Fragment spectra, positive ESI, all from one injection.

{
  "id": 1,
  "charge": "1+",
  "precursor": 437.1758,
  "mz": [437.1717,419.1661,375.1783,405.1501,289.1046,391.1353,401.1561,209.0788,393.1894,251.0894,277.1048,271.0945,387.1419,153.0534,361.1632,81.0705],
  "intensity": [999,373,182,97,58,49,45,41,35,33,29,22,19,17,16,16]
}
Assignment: Mass differences fit H2O to 419.1661, CH4O to 405.1501, 2 H2O to 401.1561, C2H6O to 391.1353. It comes off at 235 s.

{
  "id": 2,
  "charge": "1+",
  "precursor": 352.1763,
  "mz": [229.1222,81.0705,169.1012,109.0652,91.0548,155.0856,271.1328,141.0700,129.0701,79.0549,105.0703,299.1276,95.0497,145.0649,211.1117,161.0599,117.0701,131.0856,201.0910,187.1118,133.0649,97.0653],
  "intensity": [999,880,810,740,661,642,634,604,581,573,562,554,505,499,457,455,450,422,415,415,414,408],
  "ion": ["C15H17O2+","C6H9+","C13H13+","C7H9O+","C7H7+","C12H11+","C17H19O3+ loss of CH7NO3","C11H9+","C10H9+","C6H7+","C8H9+","C18H19O4+ loss of 2 H2O + NH3","C6H7O+","C10H9O+","C15H15O+","C10H9O2+","C9H9+","C10H11+","C13H13O2+","C13H15O+","C9H9O+","C6H9O+"]
}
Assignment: C18H26NO6+; most likely C18H22O6 as [M+NH4]+. No structure assigned. It comes off at 236 s.

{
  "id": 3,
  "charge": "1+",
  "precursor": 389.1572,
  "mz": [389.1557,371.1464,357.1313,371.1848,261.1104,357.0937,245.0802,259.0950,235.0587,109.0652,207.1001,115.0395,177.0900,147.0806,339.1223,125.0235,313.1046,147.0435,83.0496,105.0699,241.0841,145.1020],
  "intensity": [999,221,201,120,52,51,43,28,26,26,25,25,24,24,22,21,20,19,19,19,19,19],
  "ion": ["C19H26NaO7+ (precursor)","C19H24NaO6+ loss of H2O","C18H22NaO6+ loss of CH4O","","C13H18NaO4+","","","C13H16NaO4+","C10H12NaO5+","C7H9O+","C10H16NaO3+","C5H7O3+","C9H14NaO2+","C10H11O+","","C6H5O3+","C16H18NaO5+ loss of C3H8O2","C9H7O2+","C5H7O+","C8H9+","C13H14NaO3+","C11H13+"]
}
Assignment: Tentative composition C19H26NaO7+. It comes off at 237 s.

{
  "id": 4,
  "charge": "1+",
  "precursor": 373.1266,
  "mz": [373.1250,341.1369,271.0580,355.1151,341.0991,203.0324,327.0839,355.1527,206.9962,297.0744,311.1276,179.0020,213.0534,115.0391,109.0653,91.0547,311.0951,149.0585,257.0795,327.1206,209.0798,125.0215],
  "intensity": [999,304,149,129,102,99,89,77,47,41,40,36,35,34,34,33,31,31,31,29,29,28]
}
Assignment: Ranked ion formulas (unconfirmed): C18H22NaO7+, score 0.41. Low-mass fragments fit 115.0391 C5H7O3+, 109.0653 C7H9O+, 91.0547 C7H7+. It comes off at 237 s.

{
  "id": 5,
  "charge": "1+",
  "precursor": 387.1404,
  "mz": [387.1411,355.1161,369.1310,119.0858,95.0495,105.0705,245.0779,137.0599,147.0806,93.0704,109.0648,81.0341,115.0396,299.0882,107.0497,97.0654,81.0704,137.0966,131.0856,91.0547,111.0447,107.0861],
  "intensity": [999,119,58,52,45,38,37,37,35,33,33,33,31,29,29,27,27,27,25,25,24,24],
  "ion": ["C19H24NaO7+ (precursor)","C18H20NaO6+ loss of CH4O","C19H22NaO6+ loss of H2O","C9H11+","C6H7O+","C8H9+","C12H14NaO4+","C8H9O2+","C10H11O+","C7H9+","C7H9O+","C5H5O+","C5H7O3+","","C7H7O+","C6H9O+","C6H9+","C9H13O+","C10H11+","C7H7+","C6H7O2+","C8H11+"]
}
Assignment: Tentative composition C19H24NaO7+. This ion alone may not settle the call. It comes off at 238 s.

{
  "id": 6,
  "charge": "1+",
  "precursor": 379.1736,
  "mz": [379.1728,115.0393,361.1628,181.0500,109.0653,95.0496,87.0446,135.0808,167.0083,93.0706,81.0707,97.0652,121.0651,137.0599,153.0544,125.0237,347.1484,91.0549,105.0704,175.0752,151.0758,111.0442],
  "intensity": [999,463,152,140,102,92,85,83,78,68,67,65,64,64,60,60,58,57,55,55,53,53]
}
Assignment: Ranked ion formulas (unconfirmed): C18H28NaO7+, score 0.20. Mass differences fit H2O to 361.1628, CH4O to 347.1484. Low-mass fragments fit 135.0808 C9H11O+, 125.0237 C6H5O3+, 121.0651 C8H9O+, 115.0393 C5H7O3+, 111.0442 C6H7O2+, 109.0653 C7H9O+, 105.0704 C8H9+, 97.0652 C6H9O+, 95.0496 C6H7O+, 93.0706 C7H9+, 91.0549 C7H7+, 87.0446 C4H7O2+, 81.0707 C6H9+. It comes off at 238 s.

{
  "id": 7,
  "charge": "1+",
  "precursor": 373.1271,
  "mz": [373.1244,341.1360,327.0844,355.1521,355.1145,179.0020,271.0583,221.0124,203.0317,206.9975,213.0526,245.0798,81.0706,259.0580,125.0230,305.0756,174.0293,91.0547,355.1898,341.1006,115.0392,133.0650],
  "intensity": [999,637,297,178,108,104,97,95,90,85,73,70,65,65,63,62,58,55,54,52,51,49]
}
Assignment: Ranked ion formulas (unconfirmed): C13H26O10P+, score 0.31. Low-mass fragments fit 115.0392 C5H7O3+, 91.0547 C7H7+, 81.0706 C6H9+. It comes off at 244 s.

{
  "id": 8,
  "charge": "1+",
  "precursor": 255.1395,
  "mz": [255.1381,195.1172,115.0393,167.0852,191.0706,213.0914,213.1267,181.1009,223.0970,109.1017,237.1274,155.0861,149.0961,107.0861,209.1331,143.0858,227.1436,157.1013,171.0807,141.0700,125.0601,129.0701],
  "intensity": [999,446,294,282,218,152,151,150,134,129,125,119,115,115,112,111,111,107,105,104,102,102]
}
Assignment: Low-mass fragments fit 157.1013 C12H13+, 155.0861 C12H11+, 143.0858 C11H11+, 141.0700 C11H9+, 129.0701 C10H9+, 125.0601 C7H9O2+, 109.1017 C8H13+, 107.0861 C8H11+. It comes off at 244 s.

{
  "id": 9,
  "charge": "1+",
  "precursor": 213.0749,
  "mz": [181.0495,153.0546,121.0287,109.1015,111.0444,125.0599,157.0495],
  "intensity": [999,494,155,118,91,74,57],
  "ion": ["C9H9O4+ loss of CH4O","C8H9O3+ loss of C2H4O2","C7H5O2+ loss of C3H8O3","","C6H7O2+","C7H9O2+ loss of C3H4O3","C7H9O4+ loss of C3H4O"]
}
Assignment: C10H13O5+; most likely C10H12O5 as [M+H]+. No structure assigned. It comes off at 246 s.

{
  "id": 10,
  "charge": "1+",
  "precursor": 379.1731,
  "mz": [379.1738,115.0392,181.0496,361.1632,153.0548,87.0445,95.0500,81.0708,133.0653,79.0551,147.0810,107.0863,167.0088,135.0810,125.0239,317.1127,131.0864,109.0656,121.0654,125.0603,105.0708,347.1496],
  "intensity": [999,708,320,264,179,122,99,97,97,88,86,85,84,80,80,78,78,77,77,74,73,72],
  "ion": ["C20H27O7+ (precursor)","C5H7O3+","C9H9O4+","","C8H9O3+","C4H7O2+","C6H7O+","C6H9+","C9H9O+","C6H7+","C10H11O+","C8H11+","","C9H11O+","C6H5O3+","","C10H11+","C7H9O+","C8H9O+","C7H9O2+","C8H9+","C19H23O6+ loss of CH4O"]
}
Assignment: Tentative composition C20H27O7+. A better scan would help confirm this. It comes off at 246 s.

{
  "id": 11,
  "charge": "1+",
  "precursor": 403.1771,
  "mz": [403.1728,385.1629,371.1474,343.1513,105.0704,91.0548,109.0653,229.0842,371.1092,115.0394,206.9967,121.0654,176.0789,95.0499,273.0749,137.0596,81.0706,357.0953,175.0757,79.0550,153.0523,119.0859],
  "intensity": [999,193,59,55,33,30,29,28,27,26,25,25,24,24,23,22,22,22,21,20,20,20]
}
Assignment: Low-mass fragments fit 121.0654 C8H9O+, 119.0859 C9H11+, 115.0394 C5H7O3+, 109.0653 C7H9O+, 105.0704 C8H9+, 95.0499 C6H7O+, 91.0548 C7H7+, 81.0706 C6H9+, 79.0550 C6H7+. Commonly read as 91.0548 (benzyl or tropylium), though other structures fit. It comes off at 247 s.

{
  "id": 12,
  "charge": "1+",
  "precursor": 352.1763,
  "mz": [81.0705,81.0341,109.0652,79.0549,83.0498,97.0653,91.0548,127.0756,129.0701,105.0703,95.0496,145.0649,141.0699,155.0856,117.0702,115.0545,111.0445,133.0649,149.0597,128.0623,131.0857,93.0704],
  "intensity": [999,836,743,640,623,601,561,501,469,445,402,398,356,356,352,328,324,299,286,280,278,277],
  "ion": ["C6H9+","C5H5O+","C7H9O+","C6H7+","C5H7O+","C6H9O+","C7H7+","C7H11O2+","C10H9+","C8H9+","C6H7O+","C10H9O+","C11H9+","C12H11+","C9H9+","C9H7+","C6H7O2+","C9H9O+","C9H9O2+","C10H8+•","C10H11+","C7H9+"]
}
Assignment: C18H26NO6+; most likely C18H22O6 as [M+NH4]+. No structure assigned. It comes off at 248 s.

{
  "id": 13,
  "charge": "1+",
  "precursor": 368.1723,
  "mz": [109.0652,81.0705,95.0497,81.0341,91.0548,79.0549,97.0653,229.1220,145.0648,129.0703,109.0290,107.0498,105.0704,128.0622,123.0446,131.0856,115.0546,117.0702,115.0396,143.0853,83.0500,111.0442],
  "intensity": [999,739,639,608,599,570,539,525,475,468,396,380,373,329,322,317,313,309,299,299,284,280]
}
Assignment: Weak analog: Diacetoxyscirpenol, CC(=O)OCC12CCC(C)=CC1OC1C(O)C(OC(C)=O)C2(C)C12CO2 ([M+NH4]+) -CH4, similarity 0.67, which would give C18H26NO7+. Low-mass fragments fit 143.0853 C11H11+, 131.0856 C10H11+, 129.0703 C10H9+, 123.0446 C7H7O2+, 117.0702 C9H9+, 115.0546 C9H7+, 115.0396 C5H7O3+, 111.0442 C6H7O2+, 109.0652 C7H9O+, 109.0290 C6H5O2+, 107.0498 C7H7O+, 105.0704 C8H9+, 97.0653 C6H9O+, 95.0497 C6H7O+, 91.0548 C7H7+, 83.0500 C5H7O+, 81.0705 C6H9+, 81.0341 C5H5O+, 79.0549 C6H7+. Commonly read as 91.0548 (benzyl or tropylium), though other structures fit. It comes off at 249 s.

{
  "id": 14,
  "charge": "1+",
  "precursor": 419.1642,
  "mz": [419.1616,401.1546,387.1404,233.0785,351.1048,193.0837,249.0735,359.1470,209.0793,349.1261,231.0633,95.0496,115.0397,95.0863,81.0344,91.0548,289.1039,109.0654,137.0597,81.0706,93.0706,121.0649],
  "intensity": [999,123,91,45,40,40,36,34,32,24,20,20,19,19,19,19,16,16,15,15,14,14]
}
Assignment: Mass differences fit H2O to 401.1546. Low-mass fragments fit 121.0649 C8H9O+, 115.0397 C5H7O3+, 109.0654 C7H9O+, 95.0863 C7H11+, 95.0496 C6H7O+, 93.0706 C7H9+, 91.0548 C7H7+, 81.0706 C6H9+, 81.0344 C5H5O+. Commonly read as 91.0548 (benzyl or tropylium), though other structures fit. It comes off at 250 s.

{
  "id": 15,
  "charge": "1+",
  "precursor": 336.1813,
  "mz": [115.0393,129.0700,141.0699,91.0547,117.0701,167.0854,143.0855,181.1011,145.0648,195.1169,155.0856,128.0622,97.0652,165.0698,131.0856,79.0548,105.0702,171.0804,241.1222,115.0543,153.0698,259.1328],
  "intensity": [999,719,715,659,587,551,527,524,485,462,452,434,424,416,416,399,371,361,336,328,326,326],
  "ion": ["C5H7O3+","C10H9+","C11H9+","C7H7+","C9H9+","C13H11+","C11H11+","C14H13+","C10H9O+","C15H15+","C12H11+","C10H8+•","C6H9O+","C13H9+","C10H11+","C6H7+","C8H9+","C12H11O+","C16H17O2+ loss of C2H9NO3","C9H7+","C12H9+","C16H19O3+ loss of C2H7NO2"]
}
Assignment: C18H26NO5+; most likely C18H22O5 as [M+NH4]+. No structure assigned. It comes off at 252 s.

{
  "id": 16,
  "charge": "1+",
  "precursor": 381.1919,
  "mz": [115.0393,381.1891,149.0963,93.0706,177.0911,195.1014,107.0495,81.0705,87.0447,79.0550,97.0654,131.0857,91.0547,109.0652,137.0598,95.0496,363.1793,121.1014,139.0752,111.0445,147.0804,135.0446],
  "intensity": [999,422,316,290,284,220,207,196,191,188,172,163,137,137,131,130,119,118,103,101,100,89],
  "ion": ["C5H7O3+","C20H29O7+ (precursor)","C10H13O+","C7H9+","C11H13O2+","C11H15O3+","C7H7O+","C6H9+","C4H7O2+","C6H7+","C6H9O+","C10H11+","C7H7+","C7H9O+","C8H9O2+","C6H7O+","","C9H13+","C8H11O2+","C6H7O2+","C10H11O+","C8H7O2+"]
}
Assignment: C20H29O7+; most likely C20H28O7 as [M+H]+. No structure assigned. It comes off at 252 s.

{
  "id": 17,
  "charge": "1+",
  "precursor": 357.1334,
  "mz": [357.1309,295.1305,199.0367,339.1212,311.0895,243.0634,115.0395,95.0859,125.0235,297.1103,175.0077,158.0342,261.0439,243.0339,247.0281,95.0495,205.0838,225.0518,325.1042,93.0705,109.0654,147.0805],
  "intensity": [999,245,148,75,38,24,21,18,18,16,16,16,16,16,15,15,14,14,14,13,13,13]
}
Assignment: Low-mass fragments fit 125.0235 C6H5O3+, 115.0395 C5H7O3+, 109.0654 C7H9O+, 95.0859 C7H11+, 95.0495 C6H7O+, 93.0705 C7H9+. It comes off at 253 s.

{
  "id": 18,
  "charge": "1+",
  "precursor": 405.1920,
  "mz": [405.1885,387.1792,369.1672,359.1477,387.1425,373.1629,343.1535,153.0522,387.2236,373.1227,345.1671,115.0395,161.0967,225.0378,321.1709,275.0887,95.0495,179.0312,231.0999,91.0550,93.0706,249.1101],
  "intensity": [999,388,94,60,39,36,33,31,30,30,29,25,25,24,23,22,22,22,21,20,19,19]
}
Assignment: Low-mass fragments fit 115.0395 C5H7O3+, 95.0495 C6H7O+, 91.0550 C7H7+. It comes off at 253 s.

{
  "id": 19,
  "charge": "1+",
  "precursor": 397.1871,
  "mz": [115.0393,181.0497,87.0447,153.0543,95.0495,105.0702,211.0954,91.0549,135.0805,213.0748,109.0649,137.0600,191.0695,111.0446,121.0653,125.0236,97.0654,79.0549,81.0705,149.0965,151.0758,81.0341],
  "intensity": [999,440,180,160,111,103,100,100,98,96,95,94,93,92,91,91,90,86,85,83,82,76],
  "ion": ["C5H7O3+","C9H9O4+","C4H7O2+","C8H9O3+","C6H7O+","C8H9+","","C7H7+","C9H11O+","","C7H9O+","C8H9O2+","","C6H7O2+","C8H9O+","C6H5O3+","C6H9O+","C6H7+","C6H9+","C10H13O+","C9H11O2+","C5H5O+"]
}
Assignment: C20H29O8+; most likely C20H28O8 as [M+H]+. No structure assigned. It comes off at 254 s.

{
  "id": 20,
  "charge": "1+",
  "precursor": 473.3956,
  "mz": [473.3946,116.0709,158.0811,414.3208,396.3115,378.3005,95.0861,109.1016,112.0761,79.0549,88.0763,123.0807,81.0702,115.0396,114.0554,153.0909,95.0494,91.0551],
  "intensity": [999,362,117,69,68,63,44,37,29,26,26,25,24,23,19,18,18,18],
  "ion": ["C26H53N2O5+ (precursor)","C5H10NO2+","C7H12NO3+","C23H44NO5+ loss of C3H9N","C23H42NO4+ loss of C3H11NO","C23H40NO3+ loss of C3H13NO2","C7H11+","C8H13+","C6H10NO+","C6H7+","C4H10NO+","C8H11O+","C6H9+","C5H7O3+","C5H8NO2+","C9H13O2+","C6H7O+","C7H7+"]
}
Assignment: Tentative composition C26H53N2O5+. It comes off at 255 s.

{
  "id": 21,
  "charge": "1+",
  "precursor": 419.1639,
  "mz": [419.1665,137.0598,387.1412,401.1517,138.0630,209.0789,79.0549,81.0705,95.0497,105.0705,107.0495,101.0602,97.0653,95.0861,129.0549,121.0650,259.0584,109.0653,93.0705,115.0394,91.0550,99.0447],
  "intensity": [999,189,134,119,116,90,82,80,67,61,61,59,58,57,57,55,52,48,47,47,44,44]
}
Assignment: Low-mass fragments fit 129.0549 C6H9O3+, 121.0650 C8H9O+, 115.0394 C5H7O3+, 109.0653 C7H9O+, 107.0495 C7H7O+, 105.0705 C8H9+, 101.0602 C5H9O2+, 99.0447 C5H7O2+, 97.0653 C6H9O+, 95.0861 C7H11+, 95.0497 C6H7O+, 93.0705 C7H9+, 91.0550 C7H7+, 81.0705 C6H9+, 79.0549 C6H7+. Commonly read as 91.0550 (benzyl or tropylium), though other structures fit. It comes off at 257 s.

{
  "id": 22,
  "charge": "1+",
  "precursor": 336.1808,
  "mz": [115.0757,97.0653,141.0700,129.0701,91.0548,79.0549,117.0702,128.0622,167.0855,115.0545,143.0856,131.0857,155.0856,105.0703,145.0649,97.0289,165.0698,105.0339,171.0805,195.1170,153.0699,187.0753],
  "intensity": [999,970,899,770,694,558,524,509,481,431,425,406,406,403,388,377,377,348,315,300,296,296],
  "ion": ["C6H11O2+","C6H9O+","C11H9+","C10H9+","C7H7+","C6H7+","C9H9+","C10H8+•","C13H11+","C9H7+","C11H11+","C10H11+","C12H11+","C8H9+","C10H9O+","C5H5O2+","C13H9+","C7H5O+","C12H11O+","C15H15+","C12H9+","C12H11O2+"]
}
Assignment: C18H26NO5+; most likely C18H22O5 as [M+NH4]+. No structure assigned. It comes off at 257 s.

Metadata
Organism: Stachytarpheta cayennensis
Mass spectrometer: Q Exactive
Material: plant
Method: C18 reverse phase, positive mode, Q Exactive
Extract: methanol-water (4:1)
Latitude and longitude as deposited: 21.64 N, 158.07 W
Title: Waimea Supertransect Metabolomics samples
